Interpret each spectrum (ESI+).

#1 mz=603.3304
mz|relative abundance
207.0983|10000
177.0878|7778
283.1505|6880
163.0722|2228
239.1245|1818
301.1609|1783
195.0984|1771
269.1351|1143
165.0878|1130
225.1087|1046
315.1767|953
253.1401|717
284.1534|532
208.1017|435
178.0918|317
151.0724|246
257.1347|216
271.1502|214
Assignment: No formula scored well. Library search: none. Observed at 261 s.

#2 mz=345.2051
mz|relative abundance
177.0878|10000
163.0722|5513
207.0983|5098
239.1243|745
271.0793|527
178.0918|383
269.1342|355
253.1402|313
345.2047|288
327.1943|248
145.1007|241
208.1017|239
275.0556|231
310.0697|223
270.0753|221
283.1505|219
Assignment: Composition C21H29O4+; not identified further. This scan alone may not settle the call. Some main peaks are unassigned, so the spectrum may be mixed. Observed at 261 s.

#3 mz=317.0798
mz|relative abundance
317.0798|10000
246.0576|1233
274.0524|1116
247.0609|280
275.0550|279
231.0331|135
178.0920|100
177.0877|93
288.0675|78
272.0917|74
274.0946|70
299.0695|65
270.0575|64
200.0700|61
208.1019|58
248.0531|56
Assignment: Tentative composition C20H13O4+. This ion alone may not settle the call. Observed at 261 s.

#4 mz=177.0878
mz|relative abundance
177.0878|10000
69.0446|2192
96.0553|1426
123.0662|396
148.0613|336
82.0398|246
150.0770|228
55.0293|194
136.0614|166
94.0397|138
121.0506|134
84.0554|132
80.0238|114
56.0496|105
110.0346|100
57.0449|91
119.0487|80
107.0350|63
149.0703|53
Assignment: Likely formula C7H8N6 ([M+H]+, ion C7H9N6+). (p = 0.75). Observed at 262 s.
Peaks: 177.0878 = C7H9N6+ precursor; 150.0770 = C6H8N5+; 148.0613 = C6H6N5+; 136.0614 = C5H6N5+; 123.0662 = C5H7N4+; 121.0506 = C5H5N4+; 96.0553 = C4H6N3+; 94.0397 = C4H4N3+; 84.0554 = C3H6N3+; 82.0398 = C3H4N3+; 80.0238 = C3H2N3+; 69.0446 = C3H5N2+; 57.0449 = C2H5N2+; 56.0496 = C3H6N+; 55.0293 = C2H3N2+

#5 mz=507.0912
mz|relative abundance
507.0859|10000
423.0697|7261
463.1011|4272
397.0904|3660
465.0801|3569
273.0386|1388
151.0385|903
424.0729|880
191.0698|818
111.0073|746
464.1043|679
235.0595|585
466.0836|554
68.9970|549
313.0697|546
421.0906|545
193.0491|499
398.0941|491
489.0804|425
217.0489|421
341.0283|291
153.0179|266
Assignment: Neutral losses: C2H2O to 465.0801, CO2 to 463.1011. Candidate ion formulas, none certain: C26H19O11+, score 0.86; C18H25N2O11P2+, score 0.12. Assuming C26H19O11+: assigned ions: 489.0804 C26H17O10+, 465.0801 C24H17O10+, 463.1011 C25H19O9+, 423.0697 C22H15O9+, 421.0906 C23H17O8+, 341.0283 C17H9O8+, 313.0697 C17H13O6+, 273.0386 C14H9O6+, 235.0595 C12H11O5+, 217.0489 C12H9O4+, 193.0491 C10H9O4+, 191.0698 C11H11O3+, 151.0385 C8H7O3+, 111.0073 C5H3O3+, 68.9970 C3HO2+. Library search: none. Observed at 262 s.

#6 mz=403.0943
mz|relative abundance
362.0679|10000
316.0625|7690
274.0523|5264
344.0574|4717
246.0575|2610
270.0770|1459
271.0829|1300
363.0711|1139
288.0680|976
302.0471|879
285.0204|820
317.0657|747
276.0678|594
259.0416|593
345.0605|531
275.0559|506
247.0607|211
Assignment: Reads as iron adduct ion (FeC18H23N2O5+). (p = 0.60). Observed at 263 s.

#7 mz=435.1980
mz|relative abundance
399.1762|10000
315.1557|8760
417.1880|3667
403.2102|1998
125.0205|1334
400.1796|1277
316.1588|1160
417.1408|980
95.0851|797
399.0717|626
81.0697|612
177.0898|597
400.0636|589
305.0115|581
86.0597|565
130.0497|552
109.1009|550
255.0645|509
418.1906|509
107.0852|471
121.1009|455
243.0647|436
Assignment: Likely formula C21H32O8 ([M+Na]+, ion C21H32NaO8+). (p = 0.88). Observed at 264 s.
Peaks: 417.1880 = C21H30NaO7+; 315.1557 = C17H24NaO4+; 177.0898 = C11H13O2+; 125.0205 = C4H6NaO3+; 121.1009 = C9H13+; 109.1009 = C8H13+; 107.0852 = C8H11+; 95.0851 = C7H11+; 81.0697 = C6H9+

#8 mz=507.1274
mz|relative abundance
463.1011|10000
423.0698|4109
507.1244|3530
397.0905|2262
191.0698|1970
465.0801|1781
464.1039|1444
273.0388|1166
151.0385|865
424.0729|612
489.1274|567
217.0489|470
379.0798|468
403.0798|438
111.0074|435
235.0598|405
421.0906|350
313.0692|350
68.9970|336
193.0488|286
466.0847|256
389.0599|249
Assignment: Likely formula C27H22O10 ([M+H]+, ion C27H23O10+). (p = 0.88). Observed at 265 s.
Peaks: 507.1244 = C27H23O10+ precursor; 465.0801 = C24H17O10+; 463.1011 = C25H19O9+; 423.0698 = C22H15O9+; 403.0798 = C23H15O7+; 397.0905 = C21H17O8+; 379.0798 = C21H15O7+; 273.0388 = C14H9O6+; 235.0598 = C12H11O5+; 217.0489 = C12H9O4+; 191.0698 = C11H11O3+; 151.0385 = C8H7O3+; 111.0074 = C5H3O3+

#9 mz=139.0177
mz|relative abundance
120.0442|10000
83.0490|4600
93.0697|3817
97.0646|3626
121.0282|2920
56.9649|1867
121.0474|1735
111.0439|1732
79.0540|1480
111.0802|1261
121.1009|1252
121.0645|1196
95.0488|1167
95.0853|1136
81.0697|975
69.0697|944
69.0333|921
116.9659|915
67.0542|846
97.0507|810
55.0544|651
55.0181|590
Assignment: Reads as calcium adduct ion (CaC4H7N2O+). This scan alone may not settle the call. (p = 0.77). Observed at 265 s.

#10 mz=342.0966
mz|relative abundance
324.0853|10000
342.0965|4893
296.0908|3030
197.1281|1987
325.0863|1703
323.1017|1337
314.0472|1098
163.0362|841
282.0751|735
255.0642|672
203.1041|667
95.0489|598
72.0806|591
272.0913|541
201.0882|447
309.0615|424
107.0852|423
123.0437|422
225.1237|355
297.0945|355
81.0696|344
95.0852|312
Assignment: Tentative composition C18H16NO6+. (p = 0.89). Observed at 265 s.
Peaks: 342.0965 = C18H16NO6+ precursor; 324.0853 = C18H14NO5+; 296.0908 = C17H14NO4+; 282.0751 = C16H12NO4+; 272.0913 = C15H14NO4+; 255.0642 = C15H11O4+; 123.0437 = C7H7O2+; 107.0852 = C8H11+; 95.0489 = C6H7O+

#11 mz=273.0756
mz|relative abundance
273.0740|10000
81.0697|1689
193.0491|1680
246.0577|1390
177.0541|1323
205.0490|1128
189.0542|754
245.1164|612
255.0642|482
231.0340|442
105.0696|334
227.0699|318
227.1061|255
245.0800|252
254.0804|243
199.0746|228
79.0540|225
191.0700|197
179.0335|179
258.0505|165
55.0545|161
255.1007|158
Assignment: Likely formula C15H12O5 ([M+H]+, ion C15H13O5+). (p = 0.93). Observed at 265 s.
Peaks: 273.0740 = C15H13O5+ precursor; 255.0642 = C15H11O4+; 245.0800 = C14H13O4+; 227.0699 = C14H11O3+; 205.0490 = C11H9O4+; 199.0746 = C13H11O2+; 193.0491 = C10H9O4+; 191.0700 = C11H11O3+; 189.0542 = C11H9O3+; 179.0335 = C9H7O4+; 177.0541 = C10H9O3+; 105.0696 = C8H9+; 79.0540 = C6H7+; 55.0545 = C4H7+

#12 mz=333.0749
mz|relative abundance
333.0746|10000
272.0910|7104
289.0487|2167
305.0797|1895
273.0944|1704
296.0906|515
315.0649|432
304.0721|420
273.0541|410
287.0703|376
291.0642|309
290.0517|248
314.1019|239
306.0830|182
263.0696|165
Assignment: Tentative composition C20H13O5+. This scan alone may not settle the call. Observed at 266 s.

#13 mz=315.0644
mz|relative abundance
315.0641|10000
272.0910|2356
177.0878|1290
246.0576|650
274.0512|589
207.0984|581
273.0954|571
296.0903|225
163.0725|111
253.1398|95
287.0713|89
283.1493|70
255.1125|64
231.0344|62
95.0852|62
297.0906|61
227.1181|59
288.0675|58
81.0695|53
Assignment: Tentative composition C20H11O4+. This ion alone may not settle the call. Observed at 266 s.

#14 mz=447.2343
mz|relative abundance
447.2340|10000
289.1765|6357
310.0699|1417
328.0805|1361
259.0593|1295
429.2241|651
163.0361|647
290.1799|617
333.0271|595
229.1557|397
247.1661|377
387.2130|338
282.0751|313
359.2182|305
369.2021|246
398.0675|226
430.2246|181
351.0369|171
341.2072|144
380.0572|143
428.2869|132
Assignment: Tentative composition C23H36NaO7+. (p = 0.82). Observed at 267 s.
Peaks: 447.2340 = C23H36NaO7+ precursor; 429.2241 = C23H34NaO6+; 387.2130 = C21H32NaO5+; 359.2182 = C20H32NaO4+; 289.1765 = C16H26NaO3+; 247.1661 = C14H24NaO2+; 229.1557 = C14H22NaO+; 163.0361 = C7H8NaO3+

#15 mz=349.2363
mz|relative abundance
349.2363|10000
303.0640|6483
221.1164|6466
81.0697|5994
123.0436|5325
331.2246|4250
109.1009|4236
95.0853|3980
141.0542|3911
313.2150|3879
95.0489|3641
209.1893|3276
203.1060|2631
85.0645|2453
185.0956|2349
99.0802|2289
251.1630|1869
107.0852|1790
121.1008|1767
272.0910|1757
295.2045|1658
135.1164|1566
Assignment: Likely formula C21H32O4 ([M+H]+, ion C21H33O4+). (p = 0.80). Observed at 267 s.
Peaks: 349.2363 = C21H33O4+ precursor; 331.2246 = C21H31O3+; 313.2150 = C21H29O2+; 295.2045 = C21H27O+; 251.1630 = C15H23O3+; 221.1164 = C13H17O3+; 209.1893 = C14H25O+; 203.1060 = C13H15O2+; 185.0956 = C13H13O+; 141.0542 = C7H9O3+; 135.1164 = C10H15+; 123.0436 = C7H7O2+; 121.1008 = C9H13+; 109.1009 = C8H13+; 107.0852 = C8H11+; 99.0802 = C6H11O+; 95.0853 = C7H11+; 95.0489 = C6H7O+; 85.0645 = C5H9O+; 81.0697 = C6H9+

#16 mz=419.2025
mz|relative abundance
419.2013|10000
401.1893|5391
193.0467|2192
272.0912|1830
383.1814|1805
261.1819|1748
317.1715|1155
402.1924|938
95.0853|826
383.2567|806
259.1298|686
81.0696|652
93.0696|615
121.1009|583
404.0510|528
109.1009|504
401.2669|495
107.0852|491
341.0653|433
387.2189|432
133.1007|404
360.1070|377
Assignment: Tentative composition C21H32NaO7+. (p = 0.87). Observed at 267 s.
Peaks: 419.2013 = C21H32NaO7+ precursor; 317.1715 = C17H26NaO4+; 261.1819 = C15H26NaO2+; 259.1298 = C14H20NaO3+; 193.0467 = C8H10NaO4+; 133.1007 = C10H13+; 121.1009 = C9H13+; 109.1009 = C8H13+; 107.0852 = C8H11+; 95.0853 = C7H11+; 93.0696 = C7H9+; 81.0696 = C6H9+

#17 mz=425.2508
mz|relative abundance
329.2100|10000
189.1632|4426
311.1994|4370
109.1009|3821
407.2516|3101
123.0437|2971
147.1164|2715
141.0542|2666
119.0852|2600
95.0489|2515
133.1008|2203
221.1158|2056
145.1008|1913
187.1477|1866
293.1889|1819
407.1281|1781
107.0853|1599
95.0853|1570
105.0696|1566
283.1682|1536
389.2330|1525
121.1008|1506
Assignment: Tentative composition C23H37O7+. This ion alone may not settle the call. (p = 0.82). Observed at 268 s.
Peaks: 329.2100 = C21H29O3+; 311.1994 = C21H27O2+; 293.1889 = C21H25O+; 221.1158 = C13H17O3+; 189.1632 = C14H21+; 187.1477 = C14H19+; 147.1164 = C11H15+; 145.1008 = C11H13+; 141.0542 = C7H9O3+; 133.1008 = C10H13+; 123.0437 = C7H7O2+; 121.1008 = C9H13+; 119.0852 = C9H11+; 109.1009 = C8H13+; 107.0853 = C8H11+; 105.0696 = C8H9+; 95.0853 = C7H11+; 95.0489 = C6H7O+

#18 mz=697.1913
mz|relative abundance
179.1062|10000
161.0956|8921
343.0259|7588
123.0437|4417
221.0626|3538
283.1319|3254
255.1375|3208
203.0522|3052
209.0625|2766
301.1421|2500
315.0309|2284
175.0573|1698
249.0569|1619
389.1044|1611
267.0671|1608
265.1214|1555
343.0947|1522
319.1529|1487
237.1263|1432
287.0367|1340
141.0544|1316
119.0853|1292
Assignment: Low-mass fragments fit 141.0544 C7H9O3+, 123.0437 C7H7O2+, 119.0853 C9H11+. Candidate ion formulas, none certain: C29H38NaO18+, score 0.12. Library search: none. Observed at 268 s.

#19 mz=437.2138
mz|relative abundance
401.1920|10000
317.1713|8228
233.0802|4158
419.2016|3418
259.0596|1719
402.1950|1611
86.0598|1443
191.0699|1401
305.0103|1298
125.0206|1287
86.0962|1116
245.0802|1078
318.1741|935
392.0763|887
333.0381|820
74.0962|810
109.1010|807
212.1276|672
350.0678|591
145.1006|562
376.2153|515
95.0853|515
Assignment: Neutral losses: 2 H2O to 401.1920. Low-mass fragments fit 145.1006 C11H13+, 109.1010 C8H13+, 95.0853 C7H11+, 86.0962 C5H12N+, 86.0598 C4H8NO+, 74.0962 C4H12N+. No formula scored well. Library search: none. Observed at 268 s.

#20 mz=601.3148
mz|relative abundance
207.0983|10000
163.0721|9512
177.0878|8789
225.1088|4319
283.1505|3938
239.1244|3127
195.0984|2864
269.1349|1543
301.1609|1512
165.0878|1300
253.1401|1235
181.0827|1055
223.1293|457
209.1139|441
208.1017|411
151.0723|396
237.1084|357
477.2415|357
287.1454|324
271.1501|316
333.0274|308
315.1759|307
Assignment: Candidate ion formulas, none certain: C32H50NaO7S+, score 0.12. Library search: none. Observed at 269 s.

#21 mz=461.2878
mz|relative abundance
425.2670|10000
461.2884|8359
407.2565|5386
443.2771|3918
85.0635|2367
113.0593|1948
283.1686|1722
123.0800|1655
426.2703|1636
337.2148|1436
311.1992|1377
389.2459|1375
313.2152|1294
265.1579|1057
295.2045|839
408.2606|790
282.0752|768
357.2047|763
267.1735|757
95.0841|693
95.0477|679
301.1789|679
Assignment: Likely formula C27H40O6 ([M+H]+, ion C27H41O6+). (p = 0.79). Observed at 269 s.
Peaks: 461.2884 = C27H41O6+ precursor; 443.2771 = C27H39O5+; 425.2670 = C27H37O4+; 407.2565 = C27H35O3+; 389.2459 = C27H33O2+; 357.2047 = C22H29O4+; 313.2152 = C21H29O2+; 311.1992 = C21H27O2+; 301.1789 = C19H25O3+; 295.2045 = C21H27O+; 283.1686 = C19H23O2+; 267.1735 = C19H23O+; 123.0800 = C8H11O+; 113.0593 = C6H9O2+

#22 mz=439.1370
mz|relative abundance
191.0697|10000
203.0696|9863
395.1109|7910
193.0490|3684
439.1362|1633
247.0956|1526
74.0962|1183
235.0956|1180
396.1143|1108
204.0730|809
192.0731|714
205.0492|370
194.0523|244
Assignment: Tentative composition C24H23O8+. (p = 0.51). Observed at 269 s.
Peaks: 439.1362 = C24H23O8+ precursor; 395.1109 = C22H19O7+; 247.0956 = C14H15O4+; 235.0956 = C13H15O4+; 203.0696 = C12H11O3+; 193.0490 = C10H9O4+; 191.0697 = C11H11O3+

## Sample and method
Organism or sample type: Alternaria
Mass spectrometer: Q Exactive
Material: fungal culture extract
Time: 3 weeks
Method: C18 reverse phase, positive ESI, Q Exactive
Extract: ethyl acetate
Title: Chemical and Genetic Fungal Diversity
Keywords: LCMS, ALTERNARIA
MassIVE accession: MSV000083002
